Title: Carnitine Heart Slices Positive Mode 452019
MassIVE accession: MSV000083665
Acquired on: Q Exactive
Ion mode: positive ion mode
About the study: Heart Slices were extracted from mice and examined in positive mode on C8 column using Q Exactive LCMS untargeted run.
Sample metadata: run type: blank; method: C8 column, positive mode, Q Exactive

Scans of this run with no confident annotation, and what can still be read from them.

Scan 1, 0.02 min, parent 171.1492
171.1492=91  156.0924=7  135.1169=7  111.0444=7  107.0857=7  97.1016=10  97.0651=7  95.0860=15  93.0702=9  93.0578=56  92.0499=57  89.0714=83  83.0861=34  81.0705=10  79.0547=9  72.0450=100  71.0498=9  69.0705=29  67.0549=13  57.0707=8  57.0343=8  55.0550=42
Likely formula C9H18N2O ([M+H]+, ion C9H19N2O+). (p = 0.81).
Candidates for C9H18N2O [M+H]+, with the chance of each: 3-Cyclohexyl-1,1-dimethylurea, CN(C)C(=O)NC1CCCCC1, p=16% | something else, p=84%
Peak assignments: 171.1492 = precursor | 107.0857 = C8H11+ loss of CH8N2O | 97.1016 = C7H13+ loss of C2H6N2O | 97.0651 = C6H9O+ loss of C3H10N2 | 95.0860 = C7H11+ loss of C2H8N2O | 93.0702 = C7H9+ loss of C2H10N2O | 93.0578 = C6H7N+• | 92.0499 = C6H6N+ loss of C3H13NO | 89.0714 = C3H9N2O+ loss of C6H10 | 83.0861 = C6H11+ loss of C3H8N2O | 81.0705 = C6H9+ loss of C3H10N2O | 79.0547 = C6H7+ loss of C3H12N2O | 72.0450 = C3H6NO+ loss of C6H13N | 71.0498 = C4H7O+ loss of C5H12N2 | 69.0705 = C5H9+ loss of C4H10N2O | 67.0549 = C5H7+ loss of C4H12N2O | 57.0707 = C4H9+ loss of C5H10N2O | 57.0343 = C3H5O+ loss of C6H14N2 | 55.0550 = C4H7+ loss of C5H12N2O

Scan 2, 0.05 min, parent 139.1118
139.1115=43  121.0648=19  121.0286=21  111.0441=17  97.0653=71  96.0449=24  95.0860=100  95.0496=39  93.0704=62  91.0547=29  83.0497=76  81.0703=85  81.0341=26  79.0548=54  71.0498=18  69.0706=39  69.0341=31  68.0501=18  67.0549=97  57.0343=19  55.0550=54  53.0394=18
Neutral losses: C3H6 to 97.0653, C2H6O to 93.0704, C4H8 to 83.0497, C5H8 to 71.0498. Fragments with one fitting formula: 97.0653 C6H9O+, 95.0860 C7H11+, 95.0496 C6H7O+, 93.0704 C7H9+, 83.0497 C5H7O+, 81.0703 C6H9+, 81.0341 C5H5O+, 79.0548 C6H7+, 71.0498 C4H7O+, 69.0706 C5H9+, 69.0341 C4H5O+, 68.0501 C4H6N+, 67.0549 C5H7+, 57.0343 C3H5O+, 55.0550 C4H7+, 53.0394 C4H5+.

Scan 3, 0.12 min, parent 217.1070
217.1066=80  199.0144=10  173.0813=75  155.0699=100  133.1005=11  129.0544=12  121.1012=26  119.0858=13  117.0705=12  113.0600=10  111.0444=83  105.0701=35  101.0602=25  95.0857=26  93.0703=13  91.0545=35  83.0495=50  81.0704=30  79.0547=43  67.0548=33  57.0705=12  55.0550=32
Tentative composition C10H17O5+. (p = 0.54).
Peak assignments: 217.1066 = precursor | 173.0813 = C8H13O4+ loss of C2H4O | 155.0699 = C8H11O3+ loss of C2H6O2 | 129.0544 = C6H9O3+ loss of C4H8O2 | 121.1012 = C9H13+ loss of CH4O5 | 119.0858 = C9H11+ loss of CH6O5 | 117.0705 = C9H9+ loss of CH8O5 | 113.0600 = C6H9O2+ loss of C4H8O3 | 111.0444 = C6H7O2+ loss of C4H10O3 | 105.0701 = C8H9+ loss of C2H8O5 | 101.0602 = C5H9O2+ loss of C5H8O3 | 95.0857 = C7H11+ loss of C3H6O5 | 93.0703 = C7H9+ loss of C3H8O5 | 91.0545 = C7H7+ loss of C3H10O5 | 83.0495 = C5H7O+ loss of C5H10O4 | 81.0704 = C6H9+ loss of C4H8O5 | 79.0547 = C6H7+ loss of C4H10O5 | 67.0548 = C5H7+ loss of C5H10O5 | 57.0705 = C4H9+ loss of C6H8O5 | 55.0550 = C4H7+ loss of C6H10O5

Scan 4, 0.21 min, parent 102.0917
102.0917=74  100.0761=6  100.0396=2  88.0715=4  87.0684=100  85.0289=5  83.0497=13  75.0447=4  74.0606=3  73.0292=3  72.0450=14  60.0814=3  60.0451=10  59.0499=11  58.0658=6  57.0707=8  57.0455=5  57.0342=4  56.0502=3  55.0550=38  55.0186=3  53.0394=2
Tentative composition C5H12NO+. (p = 0.80).
Peak assignments: 102.0917 = precursor | 72.0450 = C3H6NO+ loss of C2H6 | 60.0451 = C2H6NO+ loss of C3H6 | 59.0499 = C3H7O+ loss of C2H5N | 58.0658 = C3H8N+ loss of C2H4O | 57.0707 = C4H9+ loss of CH3NO | 57.0342 = C3H5O+ loss of C2H7N | 55.0550 = C4H7+ loss of CH5NO

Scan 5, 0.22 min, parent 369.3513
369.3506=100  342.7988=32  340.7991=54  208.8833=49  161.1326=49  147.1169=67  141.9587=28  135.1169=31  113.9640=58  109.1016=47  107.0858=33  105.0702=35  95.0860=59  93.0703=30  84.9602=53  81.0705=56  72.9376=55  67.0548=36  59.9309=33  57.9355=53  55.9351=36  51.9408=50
The ion is C27H45+. This scan alone may not settle the call. Much of the strong signal is not assigned to this ion.

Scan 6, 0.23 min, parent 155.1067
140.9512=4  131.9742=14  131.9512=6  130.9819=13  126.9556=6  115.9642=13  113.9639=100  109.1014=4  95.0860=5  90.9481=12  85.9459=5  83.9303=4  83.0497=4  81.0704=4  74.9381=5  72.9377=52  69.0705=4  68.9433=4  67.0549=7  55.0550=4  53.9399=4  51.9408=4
Likely formula C9H14O2 ([M+H]+, ion C9H15O2+). Much of the strong signal is not assigned to this ion.

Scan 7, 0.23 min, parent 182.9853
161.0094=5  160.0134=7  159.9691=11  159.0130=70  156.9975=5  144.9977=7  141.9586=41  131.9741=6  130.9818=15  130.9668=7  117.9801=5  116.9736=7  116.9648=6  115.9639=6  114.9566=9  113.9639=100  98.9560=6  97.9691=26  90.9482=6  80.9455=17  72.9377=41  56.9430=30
Likely inorganic or metal-containing ion. (p = 0.80)

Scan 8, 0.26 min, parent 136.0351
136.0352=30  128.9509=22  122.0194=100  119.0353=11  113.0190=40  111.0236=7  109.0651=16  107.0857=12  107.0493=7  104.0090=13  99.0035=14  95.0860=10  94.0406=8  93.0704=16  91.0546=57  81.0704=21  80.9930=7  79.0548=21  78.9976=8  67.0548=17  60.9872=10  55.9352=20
Neutral losses: CH4O to 104.0090. Fragments with one fitting formula: 91.0546 C7H7+. Commonly read as 91.0546 (benzyl or tropylium), though other structures fit.

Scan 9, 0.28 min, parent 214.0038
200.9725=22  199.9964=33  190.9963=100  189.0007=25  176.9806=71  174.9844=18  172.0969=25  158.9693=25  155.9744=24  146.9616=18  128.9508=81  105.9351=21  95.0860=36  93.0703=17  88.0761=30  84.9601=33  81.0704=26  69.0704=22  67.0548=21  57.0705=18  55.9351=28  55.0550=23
No confident match or formula.

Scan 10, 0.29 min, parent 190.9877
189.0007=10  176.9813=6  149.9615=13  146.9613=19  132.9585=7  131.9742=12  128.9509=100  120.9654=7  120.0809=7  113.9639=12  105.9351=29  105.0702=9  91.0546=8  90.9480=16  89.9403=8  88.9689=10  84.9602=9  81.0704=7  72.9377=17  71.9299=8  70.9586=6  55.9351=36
Likely inorganic or metal-containing ion. (p = 0.80)

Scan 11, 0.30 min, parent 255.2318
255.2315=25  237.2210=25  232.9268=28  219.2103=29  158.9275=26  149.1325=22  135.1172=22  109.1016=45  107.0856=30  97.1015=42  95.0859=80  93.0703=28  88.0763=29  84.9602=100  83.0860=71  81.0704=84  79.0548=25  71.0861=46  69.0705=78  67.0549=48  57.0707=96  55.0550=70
The ion is C16H31O2+. (p = 1.00).
Peak assignments: 255.2315 = precursor | 237.2210 = C16H29O+ loss of H2O | 135.1172 = C10H15+ loss of C6H16O2 | 109.1016 = C8H13+ loss of C8H18O2 | 107.0856 = C8H11+ loss of C8H20O2 | 97.1015 = C7H13+ loss of C9H18O2 | 95.0859 = C7H11+ loss of C9H20O2 | 93.0703 = C7H9+ loss of C9H22O2 | 83.0860 = C6H11+ loss of C10H20O2 | 81.0704 = C6H9+ loss of C10H22O2 | 79.0548 = C6H7+ loss of C10H24O2 | 71.0861 = C5H11+ loss of C11H20O2 | 69.0705 = C5H9+ loss of C11H22O2 | 67.0549 = C5H7+ loss of C11H24O2 | 57.0707 = C4H9+ loss of C12H22O2 | 55.0550 = C4H7+

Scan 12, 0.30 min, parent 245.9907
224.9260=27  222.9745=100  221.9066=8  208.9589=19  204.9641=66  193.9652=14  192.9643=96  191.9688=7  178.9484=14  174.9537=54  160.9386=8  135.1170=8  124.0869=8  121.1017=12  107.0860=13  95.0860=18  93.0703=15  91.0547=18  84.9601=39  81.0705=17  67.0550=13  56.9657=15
Likely inorganic or metal-containing ion. (p = 0.80)

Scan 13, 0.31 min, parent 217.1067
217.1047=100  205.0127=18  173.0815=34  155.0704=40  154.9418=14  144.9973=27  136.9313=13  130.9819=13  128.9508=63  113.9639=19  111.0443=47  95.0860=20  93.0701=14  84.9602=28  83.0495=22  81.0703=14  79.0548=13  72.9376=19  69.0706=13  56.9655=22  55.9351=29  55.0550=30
Neutral losses: C6H10O5 to 55.0550. Fragments with one fitting formula: 173.0815 C8H13O4+, 111.0443 C6H7O2+, 95.0860 C7H11+, 93.0701 C7H9+, 83.0495 C5H7O+, 81.0703 C6H9+, 79.0548 C6H7+, 69.0706 C5H9+, 55.0550 C4H7+.

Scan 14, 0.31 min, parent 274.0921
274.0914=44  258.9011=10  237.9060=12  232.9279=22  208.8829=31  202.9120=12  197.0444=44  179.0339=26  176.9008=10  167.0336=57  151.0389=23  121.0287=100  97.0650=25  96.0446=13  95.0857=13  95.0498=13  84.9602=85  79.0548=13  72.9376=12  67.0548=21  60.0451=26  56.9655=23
[M+H-H2O]+ of C11H17NO8; a weak lead is 5-N-Acetyl-2-deoxy-2,3-didehydro-neuraminic acid, CC(=O)NC1C(O)C=C(C(=O)O)OC1C(O)C(O)CO or something close to it. (p = 0.51).
Candidates, with the chance of each: 5-N-Acetyl-2-deoxy-2,3-didehydro-neuraminic acid, CC(=O)NC1C(O)C=C(C(=O)O)OC1C(O)C(O)CO as [M+H-H2O]+, p=41% | N-acetylneuraminate, CC(=O)NC1C(O)CC(O)(C(=O)O)OC1C(O)C(O)CO as [M+H-2H2O]+, p=24% | CC(=O)NC1C2CC(O)(OC1C(O)C(O)CO)C(=O)O2 as [M+H-H2O]+, p=7% | something else, p=28%
Peak assignments: 274.0914 = precursor | 197.0444 = C9H9O5+ loss of C2H7NO2 | 179.0339 = C9H7O4+ loss of C2H9NO3 | 167.0336 = C8H7O4+ loss of C3H9NO3 | 151.0389 = C8H7O3+ loss of C3H9NO4 | 121.0287 = C7H5O2+ loss of C4H11NO5 | 97.0650 = C6H9O+ loss of C5H7NO6 | 96.0446 = C5H6NO+ loss of C6H10O6 | 95.0857 = C7H11+ loss of C4H5NO7 | 95.0498 = C6H7O+ loss of C5H9NO6 | 79.0548 = C6H7+ loss of C5H9NO7 | 67.0548 = C5H7+ | 60.0451 = C2H6NO+

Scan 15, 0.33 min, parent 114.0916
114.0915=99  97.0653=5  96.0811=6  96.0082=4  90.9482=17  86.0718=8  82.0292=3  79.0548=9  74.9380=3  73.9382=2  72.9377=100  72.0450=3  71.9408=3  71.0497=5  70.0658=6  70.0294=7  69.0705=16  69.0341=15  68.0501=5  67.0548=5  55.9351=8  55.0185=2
Tentative composition C6H12NO+.

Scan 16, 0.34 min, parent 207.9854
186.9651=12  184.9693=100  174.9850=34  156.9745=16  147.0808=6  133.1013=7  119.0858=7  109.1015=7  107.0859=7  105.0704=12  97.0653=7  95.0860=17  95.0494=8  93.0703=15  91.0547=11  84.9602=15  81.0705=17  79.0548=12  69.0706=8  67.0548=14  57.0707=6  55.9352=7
No annotation.

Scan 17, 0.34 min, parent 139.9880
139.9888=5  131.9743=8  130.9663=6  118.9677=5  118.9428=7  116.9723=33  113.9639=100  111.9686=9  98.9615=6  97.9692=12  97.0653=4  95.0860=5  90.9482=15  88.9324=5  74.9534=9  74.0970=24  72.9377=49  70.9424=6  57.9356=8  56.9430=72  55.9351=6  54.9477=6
Likely inorganic or metal-containing ion. (p = 0.80)

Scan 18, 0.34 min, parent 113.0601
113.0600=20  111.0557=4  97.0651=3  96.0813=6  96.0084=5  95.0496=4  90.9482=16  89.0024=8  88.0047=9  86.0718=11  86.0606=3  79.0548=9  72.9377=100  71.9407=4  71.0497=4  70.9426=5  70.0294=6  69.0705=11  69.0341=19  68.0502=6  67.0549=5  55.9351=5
Tentative composition C6H9O2+. This scan alone may not settle the call. Much of the strong signal is not assigned to this ion.

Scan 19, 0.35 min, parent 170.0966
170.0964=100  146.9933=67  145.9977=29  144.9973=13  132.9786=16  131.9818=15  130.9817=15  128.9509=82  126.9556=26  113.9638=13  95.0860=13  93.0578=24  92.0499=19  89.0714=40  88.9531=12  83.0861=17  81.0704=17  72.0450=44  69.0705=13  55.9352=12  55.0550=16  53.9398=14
Tentative composition C12H12N+. This scan alone may not settle the call. Much of the strong signal is not assigned to this ion.

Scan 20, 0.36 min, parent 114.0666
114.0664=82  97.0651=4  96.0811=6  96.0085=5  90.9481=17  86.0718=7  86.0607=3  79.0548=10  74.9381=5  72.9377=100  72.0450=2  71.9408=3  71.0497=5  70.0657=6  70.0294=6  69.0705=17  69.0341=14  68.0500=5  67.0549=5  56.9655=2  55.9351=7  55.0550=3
Tentative composition C4H8N3O+.

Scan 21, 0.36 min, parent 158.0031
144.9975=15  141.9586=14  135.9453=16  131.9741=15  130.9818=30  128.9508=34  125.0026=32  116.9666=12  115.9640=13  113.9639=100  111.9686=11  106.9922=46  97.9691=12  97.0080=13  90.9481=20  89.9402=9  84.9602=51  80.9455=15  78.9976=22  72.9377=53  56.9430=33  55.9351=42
Likely inorganic or metal-containing ion. (p = 0.80)

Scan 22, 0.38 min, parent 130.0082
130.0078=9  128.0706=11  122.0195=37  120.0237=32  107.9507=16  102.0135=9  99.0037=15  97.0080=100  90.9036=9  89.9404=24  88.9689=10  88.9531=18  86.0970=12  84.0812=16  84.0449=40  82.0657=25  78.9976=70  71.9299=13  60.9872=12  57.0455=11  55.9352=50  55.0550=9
Unassigned.
